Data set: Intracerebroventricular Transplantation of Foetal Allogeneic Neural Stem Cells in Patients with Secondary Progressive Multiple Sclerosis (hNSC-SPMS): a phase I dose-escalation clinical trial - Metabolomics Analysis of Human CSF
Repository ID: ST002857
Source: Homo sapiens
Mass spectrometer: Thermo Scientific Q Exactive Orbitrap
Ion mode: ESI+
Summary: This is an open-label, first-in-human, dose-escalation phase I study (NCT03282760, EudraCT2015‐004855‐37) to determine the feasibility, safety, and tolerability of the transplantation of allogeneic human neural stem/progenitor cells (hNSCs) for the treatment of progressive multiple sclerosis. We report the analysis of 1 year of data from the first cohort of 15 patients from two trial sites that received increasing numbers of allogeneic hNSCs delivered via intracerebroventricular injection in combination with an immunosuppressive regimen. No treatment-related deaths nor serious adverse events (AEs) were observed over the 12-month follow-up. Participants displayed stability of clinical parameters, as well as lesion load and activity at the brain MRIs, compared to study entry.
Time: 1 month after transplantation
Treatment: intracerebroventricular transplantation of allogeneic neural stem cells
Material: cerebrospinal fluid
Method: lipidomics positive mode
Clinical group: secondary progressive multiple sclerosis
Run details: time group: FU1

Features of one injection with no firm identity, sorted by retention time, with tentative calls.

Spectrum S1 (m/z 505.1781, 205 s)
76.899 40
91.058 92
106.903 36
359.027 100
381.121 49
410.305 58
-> Reads as siloxane background ion. This scan alone may not settle the call.

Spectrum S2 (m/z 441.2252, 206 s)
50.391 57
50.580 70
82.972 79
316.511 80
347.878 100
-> The ion is C24H34NaO6+. Another ion of the same compound would help confirm this. Some main peaks are unassigned, so the spectrum may be mixed.

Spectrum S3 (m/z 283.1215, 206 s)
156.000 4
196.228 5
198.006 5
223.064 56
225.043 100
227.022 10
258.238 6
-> Reads as siloxane background ion.

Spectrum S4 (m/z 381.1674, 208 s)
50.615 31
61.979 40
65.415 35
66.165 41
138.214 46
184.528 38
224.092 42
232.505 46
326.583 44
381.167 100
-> The ion is C21H26NaO5+. Another ion of the same compound would help confirm this. Some main peaks are unassigned, so the spectrum may be mixed.

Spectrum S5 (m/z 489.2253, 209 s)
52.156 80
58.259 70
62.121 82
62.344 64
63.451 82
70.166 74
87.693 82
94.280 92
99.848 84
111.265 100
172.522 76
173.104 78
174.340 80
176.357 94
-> The ion is C28H34NaO6+. Another ion of the same compound would help confirm this. Some main peaks are unassigned, so the spectrum may be mixed.

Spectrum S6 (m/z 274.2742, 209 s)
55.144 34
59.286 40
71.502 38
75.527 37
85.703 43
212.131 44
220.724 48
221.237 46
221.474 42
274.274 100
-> The ion is C16H36NO2+. This scan alone may not settle the call. Some main peaks are unassigned, so the spectrum may be mixed.

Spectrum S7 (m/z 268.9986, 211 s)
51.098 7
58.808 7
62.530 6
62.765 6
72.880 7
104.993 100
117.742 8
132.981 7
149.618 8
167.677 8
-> Likely salt cluster ion: C6H9O6Na4+. This scan alone may not settle the call.

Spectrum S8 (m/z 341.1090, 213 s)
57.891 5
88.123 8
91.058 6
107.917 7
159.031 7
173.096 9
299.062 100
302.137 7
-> Reads as siloxane background ion.

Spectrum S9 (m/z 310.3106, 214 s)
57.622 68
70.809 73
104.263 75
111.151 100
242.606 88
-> The ion is C20H40NO+. This scan alone may not settle the call. Some main peaks are unassigned, so the spectrum may be mixed.

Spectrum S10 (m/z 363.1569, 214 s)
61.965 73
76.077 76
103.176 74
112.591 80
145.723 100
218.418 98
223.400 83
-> The ion is C21H24NaO4+. Another ion of the same compound would help confirm this. Some main peaks are unassigned, so the spectrum may be mixed.

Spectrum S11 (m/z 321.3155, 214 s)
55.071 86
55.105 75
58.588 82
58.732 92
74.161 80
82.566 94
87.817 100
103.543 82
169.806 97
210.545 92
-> The ion is C22H41O+. Another ion of the same compound would help confirm this. Some main peaks are unassigned, so the spectrum may be mixed.

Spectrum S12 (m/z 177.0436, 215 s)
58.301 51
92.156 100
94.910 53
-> Likely calcium adduct ion: CaC5H13O4+. This scan alone may not settle the call.

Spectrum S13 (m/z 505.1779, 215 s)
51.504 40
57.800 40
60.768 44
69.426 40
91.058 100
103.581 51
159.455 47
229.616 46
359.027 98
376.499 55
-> Reads as siloxane background ion.

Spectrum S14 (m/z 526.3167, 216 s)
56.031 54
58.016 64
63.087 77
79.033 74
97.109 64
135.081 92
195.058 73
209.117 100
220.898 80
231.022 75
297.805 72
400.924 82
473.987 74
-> The ion is C31H44NO6+. This scan alone may not settle the call. Some main peaks are unassigned, so the spectrum may be mixed.

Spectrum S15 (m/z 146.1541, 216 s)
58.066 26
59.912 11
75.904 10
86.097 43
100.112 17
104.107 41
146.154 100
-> Ion C8H20NO+, likely [M+H]+ of C8H19NO; structure open.
Annotated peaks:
  58.066 C3H8N+ (loss of C5H12O)
  86.097 C5H12N+ (loss of C3H8O)
  100.112 C6H14N+ (loss of C2H6O)
  104.107 C5H14NO+ (loss of C3H6)
  146.154 C8H20NO+ precursor
Candidates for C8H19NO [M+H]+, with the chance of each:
  N-ethyl-N-propylpropan-1-amine oxide, CCC[N+]([O-])(CC)CCC: 31%
  CCCC[N+](C)([O-])CCC (in silico): 6%
  none of these: 63%

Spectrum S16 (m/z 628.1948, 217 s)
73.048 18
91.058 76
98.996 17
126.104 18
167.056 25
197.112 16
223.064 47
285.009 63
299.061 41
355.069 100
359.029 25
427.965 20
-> Reads as siloxane background ion.
